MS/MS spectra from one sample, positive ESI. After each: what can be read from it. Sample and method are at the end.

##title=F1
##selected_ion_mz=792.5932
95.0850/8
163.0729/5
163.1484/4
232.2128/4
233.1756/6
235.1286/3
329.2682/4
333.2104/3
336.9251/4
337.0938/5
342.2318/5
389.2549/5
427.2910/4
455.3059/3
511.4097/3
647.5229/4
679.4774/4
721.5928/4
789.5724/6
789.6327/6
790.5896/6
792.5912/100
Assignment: The ion is C44H83NNaO9+. This ion alone may not settle the call. tR 11.8 min.

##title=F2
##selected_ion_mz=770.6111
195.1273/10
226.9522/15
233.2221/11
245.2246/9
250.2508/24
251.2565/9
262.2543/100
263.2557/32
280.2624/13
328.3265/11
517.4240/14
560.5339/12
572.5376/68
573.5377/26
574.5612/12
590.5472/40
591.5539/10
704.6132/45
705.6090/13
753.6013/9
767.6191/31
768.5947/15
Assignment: The ion is C44H84NO9+. tR 11.8 min.

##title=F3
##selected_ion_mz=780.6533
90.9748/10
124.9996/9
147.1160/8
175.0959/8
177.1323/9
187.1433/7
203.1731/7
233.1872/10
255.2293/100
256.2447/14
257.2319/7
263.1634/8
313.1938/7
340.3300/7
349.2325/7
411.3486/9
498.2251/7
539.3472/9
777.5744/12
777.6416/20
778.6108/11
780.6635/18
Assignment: Small ions: 147.1160 C11H15+. tR 11.8 min.

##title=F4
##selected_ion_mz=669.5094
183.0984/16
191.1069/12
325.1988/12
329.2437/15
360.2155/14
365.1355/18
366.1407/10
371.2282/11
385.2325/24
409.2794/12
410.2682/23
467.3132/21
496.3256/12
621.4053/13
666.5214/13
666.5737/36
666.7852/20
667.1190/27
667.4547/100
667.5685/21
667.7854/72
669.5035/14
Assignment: Best ion formula, uncertain: C42H69O6+. A better scan would help confirm this. Much of the strong signal is not assigned to this ion. tR 11.9 min.

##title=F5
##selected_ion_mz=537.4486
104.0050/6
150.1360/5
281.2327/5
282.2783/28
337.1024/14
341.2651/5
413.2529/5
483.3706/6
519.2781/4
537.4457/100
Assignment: Best ion formula, uncertain: C31H62NaO5+. This ion alone may not settle the call. tR 12.0 min.

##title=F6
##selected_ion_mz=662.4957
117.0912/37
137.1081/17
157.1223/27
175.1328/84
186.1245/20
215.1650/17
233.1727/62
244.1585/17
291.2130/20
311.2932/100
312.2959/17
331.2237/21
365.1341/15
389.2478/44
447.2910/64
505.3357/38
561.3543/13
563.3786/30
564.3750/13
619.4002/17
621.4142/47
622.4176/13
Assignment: Small ions: 157.1223 C9H17O2+, 117.0912 C6H13O2+. tR 12.0 min.

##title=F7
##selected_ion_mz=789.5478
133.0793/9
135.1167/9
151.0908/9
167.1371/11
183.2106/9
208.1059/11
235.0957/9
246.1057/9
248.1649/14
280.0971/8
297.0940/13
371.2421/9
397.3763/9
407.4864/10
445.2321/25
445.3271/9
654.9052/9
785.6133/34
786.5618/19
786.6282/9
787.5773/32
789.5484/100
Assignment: Small ions: 135.1167 C10H15+. tR 12.0 min.

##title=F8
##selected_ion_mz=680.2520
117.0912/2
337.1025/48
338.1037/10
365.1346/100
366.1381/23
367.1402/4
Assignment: Ranked ion formulas (unconfirmed): C30H43NNaO15+ (score 0.26, explains 97%). tR 12.3 min.

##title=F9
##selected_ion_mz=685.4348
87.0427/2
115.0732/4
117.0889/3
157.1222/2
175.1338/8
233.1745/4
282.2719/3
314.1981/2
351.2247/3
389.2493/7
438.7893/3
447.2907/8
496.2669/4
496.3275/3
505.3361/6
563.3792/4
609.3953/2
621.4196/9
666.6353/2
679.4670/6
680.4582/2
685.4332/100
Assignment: The ion is C42H63NaO4P+. This ion alone may not settle the call. tR 12.5 min.

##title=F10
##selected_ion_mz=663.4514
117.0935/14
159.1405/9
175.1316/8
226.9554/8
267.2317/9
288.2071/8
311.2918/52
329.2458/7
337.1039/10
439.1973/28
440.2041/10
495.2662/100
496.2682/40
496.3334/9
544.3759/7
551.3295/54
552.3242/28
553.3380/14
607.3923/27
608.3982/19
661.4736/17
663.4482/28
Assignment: [M+H]+ of C42H63O4P; best candidate, uncertain: Tris(2,4-di-tert-butylphenyl)phosphate, CC(C)(C)c1ccc(OP(=O)(Oc2ccc(C(C)(C)C)cc2C(C)(C)C)Oc2ccc(C(C)(C)C)cc2C(C)(C)C)c(C(C)(C)C)c1. tR 12.5 min.

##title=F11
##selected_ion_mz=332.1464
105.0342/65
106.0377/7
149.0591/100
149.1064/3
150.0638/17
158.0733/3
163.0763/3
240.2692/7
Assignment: [M+NH4]+ of C18H18O5; best candidate, uncertain: Diethylene glycol dibenzoate, O=C(OCCOCCOC(=O)c1ccccc1)c1ccccc1. A better scan would help confirm this. (p = 0.64). tR 12.5 min.
Possible structures for C18H18O5 [M+NH4]+ (probability): Diethylene glycol dibenzoate, O=C(OCCOCCOC(=O)c1ccccc1)c1ccccc1: 0.64; something else: 0.36
Peaks: 149.0591: C9H9O2+

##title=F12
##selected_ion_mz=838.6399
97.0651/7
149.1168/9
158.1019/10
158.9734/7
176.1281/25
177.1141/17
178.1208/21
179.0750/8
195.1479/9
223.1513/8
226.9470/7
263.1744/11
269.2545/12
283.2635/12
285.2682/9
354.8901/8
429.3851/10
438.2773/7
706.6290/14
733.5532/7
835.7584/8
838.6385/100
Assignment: Best ion formula, uncertain: C46H89NNaO10+. This ion alone may not settle the call. tR 12.6 min.

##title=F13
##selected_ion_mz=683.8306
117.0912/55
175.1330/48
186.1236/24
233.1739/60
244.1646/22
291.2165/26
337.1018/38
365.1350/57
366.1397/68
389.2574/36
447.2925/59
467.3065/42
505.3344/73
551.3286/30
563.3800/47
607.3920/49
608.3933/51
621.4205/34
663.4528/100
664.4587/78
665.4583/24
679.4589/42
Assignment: Small ions: 117.0912 C6H13O2+. tR 12.7 min.

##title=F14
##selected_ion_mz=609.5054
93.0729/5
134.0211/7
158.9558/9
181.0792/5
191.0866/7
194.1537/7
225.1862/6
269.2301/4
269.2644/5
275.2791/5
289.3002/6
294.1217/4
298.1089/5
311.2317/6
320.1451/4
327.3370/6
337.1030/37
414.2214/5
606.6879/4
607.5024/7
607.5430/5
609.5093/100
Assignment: Best ion formula, uncertain: C37H69O6+. A better scan would help confirm this. tR 12.9 min.

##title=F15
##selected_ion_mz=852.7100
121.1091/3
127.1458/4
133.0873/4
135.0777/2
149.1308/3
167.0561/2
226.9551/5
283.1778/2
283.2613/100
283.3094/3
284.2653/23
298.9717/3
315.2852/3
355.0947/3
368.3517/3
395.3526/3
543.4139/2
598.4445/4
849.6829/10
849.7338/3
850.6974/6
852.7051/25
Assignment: Best ion formula, uncertain: C54H94NO6+. tR 12.9 min.
Peaks: 283.2613: C18H35O2+; 852.7051: C54H94NO6+ precursor

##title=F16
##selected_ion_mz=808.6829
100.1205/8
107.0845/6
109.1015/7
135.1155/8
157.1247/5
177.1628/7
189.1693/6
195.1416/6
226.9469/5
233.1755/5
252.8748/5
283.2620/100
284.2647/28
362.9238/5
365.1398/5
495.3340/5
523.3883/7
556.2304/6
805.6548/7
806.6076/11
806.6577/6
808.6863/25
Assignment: Small ions: 109.1015 C8H13+, 107.0845 C8H11+. tR 13.0 min.

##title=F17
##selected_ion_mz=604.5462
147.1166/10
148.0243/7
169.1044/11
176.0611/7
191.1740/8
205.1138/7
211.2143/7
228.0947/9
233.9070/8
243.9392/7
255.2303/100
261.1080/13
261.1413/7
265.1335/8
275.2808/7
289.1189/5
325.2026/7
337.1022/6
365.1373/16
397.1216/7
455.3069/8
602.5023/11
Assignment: Ranked ion formulas (unconfirmed): C35H74NO6+ (score 0.10, explains 32%). Small ions: 147.1166 C11H15+. tR 13.0 min.

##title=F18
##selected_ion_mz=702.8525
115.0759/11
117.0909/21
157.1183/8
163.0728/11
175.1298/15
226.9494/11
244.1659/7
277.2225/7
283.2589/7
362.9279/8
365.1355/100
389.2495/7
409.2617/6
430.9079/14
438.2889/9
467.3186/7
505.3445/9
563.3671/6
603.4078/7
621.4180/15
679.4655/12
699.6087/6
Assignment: Reads as salt cluster ion (C7H14O21P2Na9+). A better scan would help confirm this. (p = 0.64). tR 13.1 min.

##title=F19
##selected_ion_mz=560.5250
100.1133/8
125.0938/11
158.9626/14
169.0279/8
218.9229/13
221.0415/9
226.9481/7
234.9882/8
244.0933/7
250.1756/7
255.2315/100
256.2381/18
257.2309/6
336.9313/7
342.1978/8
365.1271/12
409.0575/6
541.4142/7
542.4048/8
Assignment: C33H70NO5+; most likely C33H66O5 as [M+NH4]+. No structure assigned. A better scan would help confirm this. (p = 0.73). tR 13.1 min.
Peaks: 255.2315: C16H31O2+

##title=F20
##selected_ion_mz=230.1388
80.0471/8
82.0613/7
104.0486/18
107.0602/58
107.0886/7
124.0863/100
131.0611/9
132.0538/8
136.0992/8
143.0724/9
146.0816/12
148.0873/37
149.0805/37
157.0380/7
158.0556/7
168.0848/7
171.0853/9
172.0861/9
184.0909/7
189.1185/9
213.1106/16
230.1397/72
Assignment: The ion is C12H16N5+. Likely class: Diazines. A better scan would help confirm this. (p = 0.98). tR 13.2 min.
Peaks: 104.0486: C7H6N+; 107.0602: C6H7N2+; 124.0863: C6H10N3+; 148.0873: C8H10N3+; 172.0861: C10H10N3+; 230.1397: C12H16N5+ precursor

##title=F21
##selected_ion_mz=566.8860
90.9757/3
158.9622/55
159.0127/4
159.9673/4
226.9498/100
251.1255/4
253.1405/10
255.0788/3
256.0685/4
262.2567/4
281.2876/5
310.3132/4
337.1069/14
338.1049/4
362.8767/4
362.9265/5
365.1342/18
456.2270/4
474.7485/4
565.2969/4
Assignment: Reads as salt cluster ion (C8O8F12Na5+). (p = 0.86). tR 13.3 min.

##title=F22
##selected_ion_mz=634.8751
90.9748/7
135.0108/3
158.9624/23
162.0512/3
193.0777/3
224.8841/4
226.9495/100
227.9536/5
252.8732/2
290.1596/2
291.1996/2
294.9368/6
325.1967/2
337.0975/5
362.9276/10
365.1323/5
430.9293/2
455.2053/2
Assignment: Reads as inorganic or metal-containing ion. (p = 0.80). tR 13.3 min.

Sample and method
Species: Homo sapiens
Acquired on: maXis
Study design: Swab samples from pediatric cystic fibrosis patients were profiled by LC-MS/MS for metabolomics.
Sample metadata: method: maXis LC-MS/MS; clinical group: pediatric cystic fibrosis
Project: Pediatric CF samples
Keywords: Cystic fibrosis, pediatric
